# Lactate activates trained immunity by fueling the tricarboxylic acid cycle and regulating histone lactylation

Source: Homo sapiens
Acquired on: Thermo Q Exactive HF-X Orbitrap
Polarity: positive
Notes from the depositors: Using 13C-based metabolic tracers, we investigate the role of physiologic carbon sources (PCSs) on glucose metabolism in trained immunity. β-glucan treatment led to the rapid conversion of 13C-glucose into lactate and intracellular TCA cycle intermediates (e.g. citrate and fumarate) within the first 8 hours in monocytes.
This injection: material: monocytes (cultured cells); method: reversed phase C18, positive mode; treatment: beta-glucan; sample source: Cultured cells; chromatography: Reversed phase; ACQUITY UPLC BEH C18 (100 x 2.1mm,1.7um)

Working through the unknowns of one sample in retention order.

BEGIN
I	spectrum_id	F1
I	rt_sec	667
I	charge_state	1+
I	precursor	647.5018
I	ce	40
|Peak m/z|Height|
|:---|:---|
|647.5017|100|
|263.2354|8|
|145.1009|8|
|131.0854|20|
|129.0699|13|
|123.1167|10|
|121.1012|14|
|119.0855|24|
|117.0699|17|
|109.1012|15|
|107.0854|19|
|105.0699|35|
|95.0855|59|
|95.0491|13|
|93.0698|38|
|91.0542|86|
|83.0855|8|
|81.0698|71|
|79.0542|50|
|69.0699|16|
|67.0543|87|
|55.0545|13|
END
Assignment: Ion C43H67O4+, likely [M+H-H2O]+ of C43H68O5; structure open.

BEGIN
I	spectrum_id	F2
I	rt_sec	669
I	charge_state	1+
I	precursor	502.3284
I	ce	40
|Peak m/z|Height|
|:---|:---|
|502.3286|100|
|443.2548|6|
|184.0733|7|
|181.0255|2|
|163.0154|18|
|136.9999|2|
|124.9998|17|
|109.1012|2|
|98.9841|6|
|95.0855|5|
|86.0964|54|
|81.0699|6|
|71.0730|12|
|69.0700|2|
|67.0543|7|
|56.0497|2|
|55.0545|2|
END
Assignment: Ion C26H49NO6P+, likely [M+H]+ of C26H48NO6P; structure open.

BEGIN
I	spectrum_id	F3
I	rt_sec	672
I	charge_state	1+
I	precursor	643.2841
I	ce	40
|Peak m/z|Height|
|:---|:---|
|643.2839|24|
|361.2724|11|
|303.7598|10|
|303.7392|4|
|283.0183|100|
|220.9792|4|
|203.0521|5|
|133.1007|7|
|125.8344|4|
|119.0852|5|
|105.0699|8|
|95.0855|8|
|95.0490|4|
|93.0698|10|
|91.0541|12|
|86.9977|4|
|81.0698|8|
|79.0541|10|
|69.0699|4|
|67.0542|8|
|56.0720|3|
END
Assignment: Probably LPI 20:4, C29H49O12P, as [M+Na]+.

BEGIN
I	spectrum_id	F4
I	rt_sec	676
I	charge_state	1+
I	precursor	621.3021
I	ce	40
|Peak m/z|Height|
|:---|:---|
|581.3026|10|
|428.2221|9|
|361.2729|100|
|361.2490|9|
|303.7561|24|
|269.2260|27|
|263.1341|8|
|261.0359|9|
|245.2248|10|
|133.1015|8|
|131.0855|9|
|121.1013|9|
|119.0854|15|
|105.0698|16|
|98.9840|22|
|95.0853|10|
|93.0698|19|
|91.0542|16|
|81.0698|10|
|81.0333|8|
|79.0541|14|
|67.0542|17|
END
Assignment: Probably LPI 20:4, C29H49O12P, as [M+H]+.

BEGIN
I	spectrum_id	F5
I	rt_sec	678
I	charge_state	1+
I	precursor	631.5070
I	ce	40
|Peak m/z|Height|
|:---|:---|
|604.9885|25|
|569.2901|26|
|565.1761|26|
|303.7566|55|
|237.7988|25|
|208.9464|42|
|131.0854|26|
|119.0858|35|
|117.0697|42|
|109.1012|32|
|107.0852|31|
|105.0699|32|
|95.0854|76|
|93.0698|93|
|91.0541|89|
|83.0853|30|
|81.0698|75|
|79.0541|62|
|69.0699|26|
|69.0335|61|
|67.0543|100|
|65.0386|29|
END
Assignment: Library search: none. Ranked ion formulas (unconfirmed): C43H67O3+ 0.65. By mass alone: 93.0698 C7H9+, 91.0541 C7H7+, 67.0543 C5H7+. Commonly read as 91.0541 (benzyl or tropylium), though other structures fit.

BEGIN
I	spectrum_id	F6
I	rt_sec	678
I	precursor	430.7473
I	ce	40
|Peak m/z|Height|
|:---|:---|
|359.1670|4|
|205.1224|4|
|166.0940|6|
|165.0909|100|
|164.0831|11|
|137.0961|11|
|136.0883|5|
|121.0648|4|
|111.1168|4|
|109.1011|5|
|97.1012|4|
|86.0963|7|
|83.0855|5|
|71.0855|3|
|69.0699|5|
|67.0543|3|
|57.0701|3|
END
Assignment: Reads as multiply charged ion. Another ion of the same compound would help confirm this. The spectrum may be mixed.

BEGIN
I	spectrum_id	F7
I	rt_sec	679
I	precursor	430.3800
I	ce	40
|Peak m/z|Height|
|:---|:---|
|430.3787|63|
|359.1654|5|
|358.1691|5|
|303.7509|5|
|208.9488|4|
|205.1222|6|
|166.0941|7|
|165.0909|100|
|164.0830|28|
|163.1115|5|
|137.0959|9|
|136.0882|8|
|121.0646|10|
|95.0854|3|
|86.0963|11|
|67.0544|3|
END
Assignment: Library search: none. Formula: undetermined. By mass alone: 137.0959 C9H13O+, 121.0646 C8H9O+, 86.0963 C5H12N+.

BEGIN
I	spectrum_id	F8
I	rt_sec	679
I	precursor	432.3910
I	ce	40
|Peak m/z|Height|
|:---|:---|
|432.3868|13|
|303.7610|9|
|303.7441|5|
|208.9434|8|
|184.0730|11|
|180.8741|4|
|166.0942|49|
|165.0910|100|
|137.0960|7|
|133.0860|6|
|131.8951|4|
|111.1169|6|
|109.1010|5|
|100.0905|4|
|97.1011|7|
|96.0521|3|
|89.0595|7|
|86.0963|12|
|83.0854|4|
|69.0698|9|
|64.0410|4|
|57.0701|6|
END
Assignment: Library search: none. Formula: undetermined. By mass alone: 137.0960 C9H13O+, 86.0963 C5H12N+, 69.0698 C5H9+.

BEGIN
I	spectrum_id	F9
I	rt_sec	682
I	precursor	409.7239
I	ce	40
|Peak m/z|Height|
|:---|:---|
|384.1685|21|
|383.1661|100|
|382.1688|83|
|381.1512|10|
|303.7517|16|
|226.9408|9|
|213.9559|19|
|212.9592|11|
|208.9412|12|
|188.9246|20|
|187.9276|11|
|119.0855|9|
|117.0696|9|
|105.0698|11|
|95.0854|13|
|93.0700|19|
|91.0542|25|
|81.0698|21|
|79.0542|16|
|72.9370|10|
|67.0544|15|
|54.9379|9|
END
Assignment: Reads as multiply charged ion. Another ion of the same compound would help confirm this. The spectrum may be mixed.

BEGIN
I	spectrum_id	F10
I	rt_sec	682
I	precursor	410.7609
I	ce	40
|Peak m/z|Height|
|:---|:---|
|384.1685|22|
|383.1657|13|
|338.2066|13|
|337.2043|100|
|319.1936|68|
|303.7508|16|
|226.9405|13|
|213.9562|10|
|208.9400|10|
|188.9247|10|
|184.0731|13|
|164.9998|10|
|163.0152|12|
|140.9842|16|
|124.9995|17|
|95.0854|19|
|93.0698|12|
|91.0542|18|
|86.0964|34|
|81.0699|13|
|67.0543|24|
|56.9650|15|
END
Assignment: Reads as multiply charged ion. Another ion of the same compound would help confirm this. The spectrum may be mixed.

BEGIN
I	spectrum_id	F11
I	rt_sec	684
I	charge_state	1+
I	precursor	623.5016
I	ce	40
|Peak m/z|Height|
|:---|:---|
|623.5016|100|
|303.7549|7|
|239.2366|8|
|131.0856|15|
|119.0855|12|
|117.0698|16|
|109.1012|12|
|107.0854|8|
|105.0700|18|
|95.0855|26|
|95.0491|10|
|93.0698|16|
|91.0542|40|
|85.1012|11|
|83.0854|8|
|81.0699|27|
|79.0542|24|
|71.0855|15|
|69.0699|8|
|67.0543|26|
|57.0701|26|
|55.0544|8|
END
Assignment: Tentative composition C41H67O4+.

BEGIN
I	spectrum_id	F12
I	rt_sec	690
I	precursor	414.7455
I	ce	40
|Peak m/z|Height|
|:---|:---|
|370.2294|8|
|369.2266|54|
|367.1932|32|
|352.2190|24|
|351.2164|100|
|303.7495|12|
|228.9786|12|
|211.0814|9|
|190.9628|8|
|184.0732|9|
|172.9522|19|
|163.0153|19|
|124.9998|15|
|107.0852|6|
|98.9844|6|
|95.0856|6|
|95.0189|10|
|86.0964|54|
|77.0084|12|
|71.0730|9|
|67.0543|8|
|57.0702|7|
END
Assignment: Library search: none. Formula: undetermined. By mass alone: 86.0964 C5H12N+, 67.0543 C5H7+, 57.0702 C4H9+. The spectrum may be mixed.

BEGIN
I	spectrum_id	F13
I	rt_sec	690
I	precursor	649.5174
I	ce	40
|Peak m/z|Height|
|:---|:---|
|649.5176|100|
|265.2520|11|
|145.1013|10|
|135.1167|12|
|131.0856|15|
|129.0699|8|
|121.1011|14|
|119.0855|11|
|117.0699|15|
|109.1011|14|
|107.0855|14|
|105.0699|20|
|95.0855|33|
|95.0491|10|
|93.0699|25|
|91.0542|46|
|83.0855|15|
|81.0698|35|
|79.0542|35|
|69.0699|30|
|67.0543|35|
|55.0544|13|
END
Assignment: Ion C43H69O4+, likely [M+H-H2O]+ of C43H70O5; structure open. Class: Glycerolipids.

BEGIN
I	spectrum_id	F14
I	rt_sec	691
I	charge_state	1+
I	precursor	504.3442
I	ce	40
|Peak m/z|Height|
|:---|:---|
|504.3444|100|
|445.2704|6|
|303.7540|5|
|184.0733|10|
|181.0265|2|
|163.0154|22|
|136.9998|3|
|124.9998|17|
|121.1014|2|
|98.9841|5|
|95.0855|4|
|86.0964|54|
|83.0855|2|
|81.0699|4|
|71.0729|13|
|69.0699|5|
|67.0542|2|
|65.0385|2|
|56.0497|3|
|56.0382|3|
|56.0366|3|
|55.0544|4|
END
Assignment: Tentative composition C26H51NO6P+. Class: Glycerophospholipids.

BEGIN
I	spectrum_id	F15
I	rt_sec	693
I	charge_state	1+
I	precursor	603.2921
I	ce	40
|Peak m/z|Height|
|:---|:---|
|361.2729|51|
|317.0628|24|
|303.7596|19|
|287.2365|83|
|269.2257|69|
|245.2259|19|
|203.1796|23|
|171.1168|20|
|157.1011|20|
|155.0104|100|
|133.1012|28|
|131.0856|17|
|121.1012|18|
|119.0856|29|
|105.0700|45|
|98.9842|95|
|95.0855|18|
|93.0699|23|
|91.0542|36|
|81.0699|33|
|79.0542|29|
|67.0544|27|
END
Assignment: Tentative composition C29H48O11P+.

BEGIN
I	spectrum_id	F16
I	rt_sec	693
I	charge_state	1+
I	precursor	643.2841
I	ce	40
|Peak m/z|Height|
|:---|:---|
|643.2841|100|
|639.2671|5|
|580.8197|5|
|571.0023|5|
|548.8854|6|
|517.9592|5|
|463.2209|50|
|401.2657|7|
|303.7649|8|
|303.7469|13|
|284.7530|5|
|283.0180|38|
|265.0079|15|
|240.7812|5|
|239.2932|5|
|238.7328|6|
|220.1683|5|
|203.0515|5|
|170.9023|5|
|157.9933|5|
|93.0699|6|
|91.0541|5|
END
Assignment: Probably LPI 20:4, C29H49O12P, as [M+Na]+. Another ion of the same compound would help confirm this.

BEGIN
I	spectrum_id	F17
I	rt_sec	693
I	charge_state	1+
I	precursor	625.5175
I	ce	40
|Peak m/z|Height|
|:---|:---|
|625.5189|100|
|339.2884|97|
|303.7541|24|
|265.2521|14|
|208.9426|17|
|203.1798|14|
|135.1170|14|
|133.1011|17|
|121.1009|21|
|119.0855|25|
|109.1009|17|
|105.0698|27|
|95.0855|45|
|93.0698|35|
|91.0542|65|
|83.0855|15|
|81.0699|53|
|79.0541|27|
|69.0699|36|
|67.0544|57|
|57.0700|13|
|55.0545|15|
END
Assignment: Ion C41H69O4+, likely [M+H-H2O]+ of C41H70O5; structure open. Class: Glycerolipids.

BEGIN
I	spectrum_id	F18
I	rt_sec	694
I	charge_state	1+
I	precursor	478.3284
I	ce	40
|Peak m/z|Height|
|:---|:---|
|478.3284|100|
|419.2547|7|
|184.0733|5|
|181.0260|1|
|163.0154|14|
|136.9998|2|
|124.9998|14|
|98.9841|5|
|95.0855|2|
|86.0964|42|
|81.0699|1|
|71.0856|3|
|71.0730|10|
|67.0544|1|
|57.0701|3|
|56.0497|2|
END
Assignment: Probably LPC 16:0, C24H50NO7P, as [M+H-H2O]+.

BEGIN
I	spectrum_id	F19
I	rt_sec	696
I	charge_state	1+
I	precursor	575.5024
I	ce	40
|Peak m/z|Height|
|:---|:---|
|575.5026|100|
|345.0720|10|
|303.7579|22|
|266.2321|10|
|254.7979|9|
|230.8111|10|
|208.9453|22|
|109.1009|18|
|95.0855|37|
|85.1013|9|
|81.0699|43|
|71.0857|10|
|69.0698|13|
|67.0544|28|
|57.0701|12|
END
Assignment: Tentative composition C37H67O4+. This spectrum alone may not be enough to confirm it.

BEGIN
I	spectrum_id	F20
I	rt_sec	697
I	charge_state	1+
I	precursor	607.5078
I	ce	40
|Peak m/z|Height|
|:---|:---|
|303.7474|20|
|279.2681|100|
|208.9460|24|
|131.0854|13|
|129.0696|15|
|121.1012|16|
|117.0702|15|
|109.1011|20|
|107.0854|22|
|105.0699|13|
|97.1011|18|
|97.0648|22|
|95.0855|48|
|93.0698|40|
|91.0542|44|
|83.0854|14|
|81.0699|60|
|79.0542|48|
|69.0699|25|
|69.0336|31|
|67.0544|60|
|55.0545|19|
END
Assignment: Tentative composition C41H67O3+.

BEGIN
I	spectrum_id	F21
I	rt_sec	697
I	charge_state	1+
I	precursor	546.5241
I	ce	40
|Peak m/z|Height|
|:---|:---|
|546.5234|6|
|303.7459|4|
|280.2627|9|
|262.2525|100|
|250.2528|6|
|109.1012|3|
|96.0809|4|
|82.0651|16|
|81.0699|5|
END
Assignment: Tentatively the lipid Cer 36:2;O2 (C36H69NO3, [M+H-H2O]+).

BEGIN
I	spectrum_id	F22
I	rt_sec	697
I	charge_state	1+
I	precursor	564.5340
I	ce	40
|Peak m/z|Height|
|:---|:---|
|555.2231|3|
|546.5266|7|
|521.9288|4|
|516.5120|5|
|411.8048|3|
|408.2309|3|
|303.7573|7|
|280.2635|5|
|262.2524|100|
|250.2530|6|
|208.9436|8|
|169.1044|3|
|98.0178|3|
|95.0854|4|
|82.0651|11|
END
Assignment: Tentatively the lipid Cer 36:2;O2 (C36H69NO3, [M+H]+).
